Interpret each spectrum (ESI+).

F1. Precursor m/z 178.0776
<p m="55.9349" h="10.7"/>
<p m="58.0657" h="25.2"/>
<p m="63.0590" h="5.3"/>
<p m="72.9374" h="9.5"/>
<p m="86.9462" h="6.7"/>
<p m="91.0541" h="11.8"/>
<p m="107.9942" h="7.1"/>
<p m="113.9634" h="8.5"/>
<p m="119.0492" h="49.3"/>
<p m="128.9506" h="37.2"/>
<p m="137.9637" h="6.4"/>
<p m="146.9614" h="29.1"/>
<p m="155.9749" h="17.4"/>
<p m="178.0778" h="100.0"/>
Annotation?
No confident match or formula. tR 134 s.

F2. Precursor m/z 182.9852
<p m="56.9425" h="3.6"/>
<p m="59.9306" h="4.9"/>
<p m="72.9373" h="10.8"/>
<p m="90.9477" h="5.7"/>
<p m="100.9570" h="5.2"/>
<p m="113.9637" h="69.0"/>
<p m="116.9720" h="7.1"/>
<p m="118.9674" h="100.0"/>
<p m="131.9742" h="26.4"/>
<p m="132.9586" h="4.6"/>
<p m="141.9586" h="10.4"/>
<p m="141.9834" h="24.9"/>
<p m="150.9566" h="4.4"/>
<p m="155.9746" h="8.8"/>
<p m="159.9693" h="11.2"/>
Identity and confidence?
Likely inorganic or metal-containing ion. tR 135 s.

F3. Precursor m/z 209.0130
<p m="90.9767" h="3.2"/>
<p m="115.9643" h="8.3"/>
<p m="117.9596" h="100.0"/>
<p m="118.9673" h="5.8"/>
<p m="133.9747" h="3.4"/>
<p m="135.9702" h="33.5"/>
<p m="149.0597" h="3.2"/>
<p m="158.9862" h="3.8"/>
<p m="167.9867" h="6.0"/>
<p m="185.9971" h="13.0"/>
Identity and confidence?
Likely inorganic or metal-containing ion. tR 368 s.

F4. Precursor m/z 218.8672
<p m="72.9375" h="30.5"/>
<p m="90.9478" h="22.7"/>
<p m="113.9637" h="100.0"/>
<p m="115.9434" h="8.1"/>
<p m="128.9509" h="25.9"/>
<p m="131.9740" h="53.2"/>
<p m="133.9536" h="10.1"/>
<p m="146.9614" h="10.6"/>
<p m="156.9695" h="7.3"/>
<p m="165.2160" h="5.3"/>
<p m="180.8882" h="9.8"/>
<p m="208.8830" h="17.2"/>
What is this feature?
Likely inorganic or metal-containing ion. tR 369 s.

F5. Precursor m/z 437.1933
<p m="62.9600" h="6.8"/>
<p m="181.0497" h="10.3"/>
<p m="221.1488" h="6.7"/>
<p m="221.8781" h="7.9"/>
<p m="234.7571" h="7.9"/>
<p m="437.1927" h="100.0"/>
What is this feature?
Best ion formula, uncertain: C24H30NaO6+. tR 715 s.

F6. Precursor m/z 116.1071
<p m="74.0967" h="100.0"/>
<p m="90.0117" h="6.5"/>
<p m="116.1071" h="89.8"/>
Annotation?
Ion formula C6H14NO+; adduct and structure open. Class: Carboxylic acids and derivatives. This scan alone may not settle the call. tR 752 s.
Peaks: m/z 74.0967 C4H12N+ (C2H2O lost) | m/z 116.1071 precursor

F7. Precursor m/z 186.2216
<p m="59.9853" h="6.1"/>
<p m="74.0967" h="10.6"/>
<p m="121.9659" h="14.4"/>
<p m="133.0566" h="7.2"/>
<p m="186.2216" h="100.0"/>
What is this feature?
Ion formula C12H28N+; adduct and structure open. tR 821 s.

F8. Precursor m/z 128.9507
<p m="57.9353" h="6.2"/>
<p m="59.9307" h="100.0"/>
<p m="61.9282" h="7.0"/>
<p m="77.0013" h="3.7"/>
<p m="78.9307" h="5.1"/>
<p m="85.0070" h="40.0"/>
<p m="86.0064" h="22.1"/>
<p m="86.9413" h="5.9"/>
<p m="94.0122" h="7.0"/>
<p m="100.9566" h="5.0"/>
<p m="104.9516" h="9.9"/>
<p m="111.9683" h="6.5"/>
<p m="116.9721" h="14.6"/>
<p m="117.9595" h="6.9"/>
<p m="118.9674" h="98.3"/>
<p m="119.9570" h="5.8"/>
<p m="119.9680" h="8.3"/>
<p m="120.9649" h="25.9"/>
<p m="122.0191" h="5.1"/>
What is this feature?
Likely inorganic or metal-containing ion. tR 845 s.

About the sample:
Instrument: Q Exactive
Study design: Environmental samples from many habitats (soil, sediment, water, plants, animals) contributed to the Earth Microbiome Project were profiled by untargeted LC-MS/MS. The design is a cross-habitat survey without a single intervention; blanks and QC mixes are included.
Run type: blank
Method: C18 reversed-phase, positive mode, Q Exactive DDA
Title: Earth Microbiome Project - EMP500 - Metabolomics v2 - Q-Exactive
